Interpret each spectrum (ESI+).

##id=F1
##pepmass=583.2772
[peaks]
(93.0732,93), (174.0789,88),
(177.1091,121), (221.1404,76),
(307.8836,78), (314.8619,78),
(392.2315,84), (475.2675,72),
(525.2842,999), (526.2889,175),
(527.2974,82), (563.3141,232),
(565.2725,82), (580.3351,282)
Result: No confident match or formula. It comes off at 2.9 min.

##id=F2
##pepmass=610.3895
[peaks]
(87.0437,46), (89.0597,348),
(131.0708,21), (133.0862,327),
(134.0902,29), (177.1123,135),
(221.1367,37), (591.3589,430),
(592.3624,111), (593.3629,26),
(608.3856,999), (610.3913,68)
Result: Fragments with one fitting formula: 89.0597 C4H9O2+. Commonly read as 89.0597 (polyethylene glycol unit), though other structures fit. It comes off at 2.9 min.

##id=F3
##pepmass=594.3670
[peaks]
(87.0425,114), (89.0597,533) "C4H9O2+",
(103.0396,113) "C4H7O3+", (133.0861,849),
(175.0974,151), (177.1115,501),
(178.1160,90), (221.1378,223) "C10H21O5+",
(503.3081,86), (575.2877,126),
(591.3578,999), (592.3135,370),
(592.3571,300), (594.3670,593) "C25H56NO14+ precursor"
Result: Likely formula C25H52O14 ([M+NH4]+, ion C25H56NO14+). Class: Organooxygen compounds. It comes off at 2.9 min.

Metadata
Sample origin: Homo sapiens
Acquired on: maXis impact HD
Study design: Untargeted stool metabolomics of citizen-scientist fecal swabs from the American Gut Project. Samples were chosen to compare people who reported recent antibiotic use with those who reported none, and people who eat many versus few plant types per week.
Material: stool (fecal swab)
Method: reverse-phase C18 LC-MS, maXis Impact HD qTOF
Extract: 90% ethanol-water
Project: American Gut Phase 1 - Metabolomics
